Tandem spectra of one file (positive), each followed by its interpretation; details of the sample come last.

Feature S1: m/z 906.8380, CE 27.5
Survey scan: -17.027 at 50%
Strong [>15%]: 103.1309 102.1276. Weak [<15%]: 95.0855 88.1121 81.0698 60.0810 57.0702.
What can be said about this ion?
Ion formula probably C57H110NO6+. What was isolated is the M+2 isotope of that ion. (p = 0.55). Retention 24.0 min.

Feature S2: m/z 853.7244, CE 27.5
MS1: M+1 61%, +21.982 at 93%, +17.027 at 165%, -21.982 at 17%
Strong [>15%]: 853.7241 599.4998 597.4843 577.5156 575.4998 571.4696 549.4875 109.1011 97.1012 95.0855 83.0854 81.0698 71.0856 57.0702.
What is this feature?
Fragments with one fitting formula: 109.1011 C8H13+, 97.1012 C7H13+, 95.0855 C7H11+, 83.0854 C6H11+, 81.0698 C6H9+, 71.0856 C5H11+, 57.0702 C4H9+. No formula scored well. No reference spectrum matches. Retention 24.2 min.

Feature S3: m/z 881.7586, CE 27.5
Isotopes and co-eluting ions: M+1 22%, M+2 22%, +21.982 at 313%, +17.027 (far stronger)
Strong [>15%]: 599.5018 [C39H67O4+] 197.0806 [C10H13O4+] 149.1323 [C11H17+] 135.1168 [C10H15+] 123.1166 [C9H15+] 121.1010 [C9H13+] 109.1011 [C8H13+] 102.1277 97.1011 [C7H13+] 95.0855 [C7H11+] 81.0699 [C6H9+] 69.0700 [C5H9+] 67.0544 [C5H7+] 57.0702 [C4H9+].
Identity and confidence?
Likely formula C57H100O6 ([M+H]+, ion C57H101O6+). (p = 0.87). Retention 24.1 min.

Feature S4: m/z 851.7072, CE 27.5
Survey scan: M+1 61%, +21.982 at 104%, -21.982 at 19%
Strong [>15%]: 851.7090 [C53H96NaO6+ (precursor)] 597.4788 595.4689 [C37H64NaO4+] 578.5156 577.5126 573.4848 551.5002 [C33H68NaO4+] 549.4837 [C33H66NaO4+] 109.1012 [C8H13+] 95.0853 [C7H11+] 81.0698 [C6H9+] 74.0965 71.0857 [C5H11+] 57.0702 [C4H9+].
What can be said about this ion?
Ion formula probably C53H96NaO6+. Retention 24.1 min.

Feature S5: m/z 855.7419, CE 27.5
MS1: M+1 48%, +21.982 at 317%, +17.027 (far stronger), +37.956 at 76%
Strong [>15%]: 599.5022 [C39H67O4+] 313.2745 [C19H37O3+] 261.2206 [C18H29O+] 135.1165 [C10H15+] 121.1009 [C9H13+] 109.1012 [C8H13+] 97.1012 [C7H13+] 95.0854 [C7H11+] 85.1011 [C6H13+] 83.0854 [C6H11+] 81.0700 [C6H9+] 71.0855 [C5H11+] 67.0543 [C5H7+] 57.0702 [C4H9+].
Identity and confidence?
Ion formula probably C55H99O6+. Retention 24.1 min.

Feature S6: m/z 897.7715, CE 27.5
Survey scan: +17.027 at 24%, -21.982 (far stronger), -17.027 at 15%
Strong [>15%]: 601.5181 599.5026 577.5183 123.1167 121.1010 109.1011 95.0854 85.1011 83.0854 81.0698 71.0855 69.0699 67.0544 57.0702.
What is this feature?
Ion formula probably C57H102NO6+. Retention 24.1 min.

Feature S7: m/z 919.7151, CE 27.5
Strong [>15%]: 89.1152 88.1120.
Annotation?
Ion formula probably C57H100KO6+. Another ion of the same compound would help confirm this. Some main peaks are unassigned, so the spectrum may be mixed. Retention 23.9 min.

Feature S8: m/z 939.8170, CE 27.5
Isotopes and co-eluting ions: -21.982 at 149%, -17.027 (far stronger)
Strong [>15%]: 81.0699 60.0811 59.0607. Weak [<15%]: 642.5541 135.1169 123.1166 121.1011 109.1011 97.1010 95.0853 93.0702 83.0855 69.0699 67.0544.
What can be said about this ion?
Composition C60H108NO6+; not identified further. What was isolated is the M+1 isotope of that ion. Retention 24.1 min.

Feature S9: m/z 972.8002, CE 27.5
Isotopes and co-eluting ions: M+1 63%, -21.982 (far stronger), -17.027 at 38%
Strong [>15%]: 341.3045 [C21H41O3+] 203.1795 [C15H23+] 133.1011 [C10H13+] 119.0855 [C9H11+] 105.0699 [C8H9+] 102.1277 95.0855 [C7H11+] 93.0698 [C7H9+] 91.0542 [C7H7+] 89.1153 88.1121 81.0699 [C6H9+] 71.0856 [C5H11+] 67.0544 [C5H7+].
Best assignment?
Ion formula probably C63H106NO6+. (p = 0.83). Retention 24.0 min.

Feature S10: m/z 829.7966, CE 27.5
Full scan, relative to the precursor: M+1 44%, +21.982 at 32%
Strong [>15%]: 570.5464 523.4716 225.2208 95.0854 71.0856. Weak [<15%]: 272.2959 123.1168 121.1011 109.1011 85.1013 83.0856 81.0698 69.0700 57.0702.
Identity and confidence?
Fragments with one fitting formula: 123.1168 C9H15+, 121.1011 C9H13+, 109.1011 C8H13+, 95.0854 C7H11+, 85.1013 C6H13+, 83.0856 C6H11+, 81.0698 C6H9+, 71.0856 C5H11+, 69.0700 C5H9+, 57.0702 C4H9+. No formula scored well. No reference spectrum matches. Retention 24.1 min.

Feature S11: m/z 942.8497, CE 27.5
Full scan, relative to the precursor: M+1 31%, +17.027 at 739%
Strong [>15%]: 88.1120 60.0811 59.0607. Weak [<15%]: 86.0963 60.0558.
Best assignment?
Ion formula probably C60H112NO6+. A better scan would help confirm this. (p = 0.82). Retention 24.2 min.

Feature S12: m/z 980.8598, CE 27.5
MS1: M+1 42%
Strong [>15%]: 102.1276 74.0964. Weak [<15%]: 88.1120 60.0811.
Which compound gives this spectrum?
Ion formula probably C63H114NO6+. (p = 0.81). Retention 24.0 min.

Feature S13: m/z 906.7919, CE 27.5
Strong [>15%]: 102.1276 74.0964 71.0856 [C5H11+] 57.0702 [C4H9+]. Weak [<15%]: 624.5043 109.1013 95.0854 [C7H11+] 85.1011 [C6H13+] 81.0698 [C6H9+] 67.0544 60.0811 57.0339 [C3H5O+].
Annotation?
Ion formula probably C59H104NO5+. (p = 0.56) The spectrum may be mixed. Retention 24.3 min.

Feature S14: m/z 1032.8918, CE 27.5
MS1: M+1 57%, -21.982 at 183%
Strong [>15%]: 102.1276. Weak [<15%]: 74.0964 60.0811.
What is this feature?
Ion formula probably C67H118NO6+. (p = 0.81). Retention 24.1 min.

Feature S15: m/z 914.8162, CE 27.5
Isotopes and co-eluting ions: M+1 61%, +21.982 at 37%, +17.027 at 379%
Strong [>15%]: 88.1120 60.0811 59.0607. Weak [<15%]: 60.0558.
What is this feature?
Ion formula probably C58H108NO6+. A better scan would help confirm this. (p = 0.79). Retention 23.9 min.

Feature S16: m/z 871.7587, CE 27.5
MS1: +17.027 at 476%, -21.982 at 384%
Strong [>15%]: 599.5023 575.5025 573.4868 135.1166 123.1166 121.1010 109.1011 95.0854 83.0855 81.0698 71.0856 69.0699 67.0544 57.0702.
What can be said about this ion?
Ion formula probably C55H100NO6+. Retention 24.1 min.

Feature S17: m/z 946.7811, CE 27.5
Strong [>15%]: 102.1276 [C6H16N+] 88.1120 [C5H14N+]. Weak [<15%]: 89.1152.
Annotation?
Ion formula probably C59H105NNaO6+. Another ion of the same compound would help confirm this. (p = 0.75) The spectrum may be mixed. Retention 24.1 min.

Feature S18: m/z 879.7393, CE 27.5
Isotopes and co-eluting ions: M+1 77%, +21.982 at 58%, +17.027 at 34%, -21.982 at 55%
Strong [>15%]: 879.7400 [C55H100NaO6+ (precursor)] 623.4992 [C39H68NaO4+] 597.4848 580.5258 579.5196 578.5134 577.5145 [C35H70NaO4+] 575.5028 [C37H67O4+] 109.1010 [C8H13+] 95.0854 [C7H11+] 83.0855 [C6H11+] 81.0699 [C6H9+] 74.0964 57.0703 [C4H9+].
Best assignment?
Composition C55H100NaO6+; not identified further. (p = 0.92). Retention 24.2 min.

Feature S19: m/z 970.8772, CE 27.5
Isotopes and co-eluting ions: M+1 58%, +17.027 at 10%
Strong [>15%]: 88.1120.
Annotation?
Ion formula probably C62H116NO6+. (p = 0.89). Retention 24.4 min.

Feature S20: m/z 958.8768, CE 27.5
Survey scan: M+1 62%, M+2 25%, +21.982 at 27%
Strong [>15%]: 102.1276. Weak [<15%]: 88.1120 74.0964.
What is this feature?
Ion formula probably C61H116NO6+. This spectrum alone may not be enough to confirm it. (p = 0.74). Retention 24.4 min.

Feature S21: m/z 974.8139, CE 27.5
Strong [>15%]: 341.3045 [C21H41O3+] 119.0855 [C9H11+] 109.1011 [C8H13+] 95.0855 [C7H11+] 93.0698 [C7H9+] 89.1153 88.1120 81.0698 [C6H9+] 67.0544 [C5H7+]. Weak [<15%]: 121.1009 [C9H13+] 118.0860 105.0698 [C8H9+] 91.0542 [C7H7+] 57.0703 [C4H9+].
Annotation?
Ion formula probably C63H108NO6+. (p = 0.70). Retention 24.2 min.

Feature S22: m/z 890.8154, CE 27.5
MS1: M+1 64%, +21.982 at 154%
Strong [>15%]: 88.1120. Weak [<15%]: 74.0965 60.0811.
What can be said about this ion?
Ion formula probably C56H108NO6+. (p = 0.84). Retention 24.0 min.

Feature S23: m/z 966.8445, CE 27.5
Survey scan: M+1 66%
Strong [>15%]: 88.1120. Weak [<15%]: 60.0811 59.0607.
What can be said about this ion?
Fragments with one fitting formula: 88.1120 C5H14N+, 60.0811 C3H10N+, 59.0607 C2H7N2+. No formula scored well. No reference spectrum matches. Retention 24.0 min.

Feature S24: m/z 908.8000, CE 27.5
Strong [>15%]: 103.1309 102.1276 85.1011 [C6H13+] 71.0856 [C5H11+] 57.0702 [C4H9+]. Weak [<15%]: 109.1012 [C8H13+] 97.1012 [C7H13+] 95.0855 [C7H11+] 83.0854 [C6H11+] 81.0699 [C6H9+] 69.0700 [C5H9+] 67.0544 [C5H7+] 60.0811 57.0338 [C3H5O+].
Which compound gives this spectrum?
Ion formula probably C59H106NO5+. (p = 0.63). Retention 24.3 min.

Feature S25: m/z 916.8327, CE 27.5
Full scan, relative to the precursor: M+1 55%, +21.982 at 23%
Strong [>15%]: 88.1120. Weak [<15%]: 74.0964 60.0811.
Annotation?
Ion formula probably C58H110NO6+. (p = 0.79). Retention 24.1 min.

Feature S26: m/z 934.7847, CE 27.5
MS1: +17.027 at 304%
Strong [>15%]: 103.1309 102.1276 95.0854 [C7H11+]. Weak [<15%]: 589.5186 [C38H69O4+] 264.2682 [C18H34N+] 123.1167 [C9H15+] 121.1010 [C9H13+] 109.1010 [C8H13+] 93.0697 [C7H9+] 83.0855 [C6H11+] 81.0699 [C6H9+] 69.0699 [C5H9+] 67.0543 [C5H7+] 57.0702 [C4H9+].
Annotation?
Ion formula probably C60H104NO6+. (p = 0.85). Retention 24.0 min.

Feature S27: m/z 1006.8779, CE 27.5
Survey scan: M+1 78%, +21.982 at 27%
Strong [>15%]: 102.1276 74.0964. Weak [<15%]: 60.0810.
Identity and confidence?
Ion formula probably C65H116NO6+. (p = 0.79). Retention 24.1 min.

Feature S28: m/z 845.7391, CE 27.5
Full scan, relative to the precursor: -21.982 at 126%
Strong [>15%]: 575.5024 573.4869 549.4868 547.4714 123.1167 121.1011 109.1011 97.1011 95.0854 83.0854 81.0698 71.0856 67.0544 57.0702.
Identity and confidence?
Ion formula probably C53H98NO6+. Retention 24.1 min.

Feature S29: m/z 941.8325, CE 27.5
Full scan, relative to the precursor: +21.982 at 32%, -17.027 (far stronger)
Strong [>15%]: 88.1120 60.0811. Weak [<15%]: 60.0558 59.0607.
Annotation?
Fragments with one fitting formula: 88.1120 C5H14N+, 60.0811 C3H10N+, 59.0607 C2H7N2+. No formula scored well. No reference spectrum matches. Retention 24.1 min.

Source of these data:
Mass spectrometer: Thermo Q Exactive Orbitrap
Sample: run type: pooled QC; method: positive mode; material: Heart; genotype: CHCHD10 S55L Het; treatment: High Fat Diet; chromatography: Reversed phase; Imtakt Cadenza CD-C18 (150 x 2.1mm, 3um)
Project: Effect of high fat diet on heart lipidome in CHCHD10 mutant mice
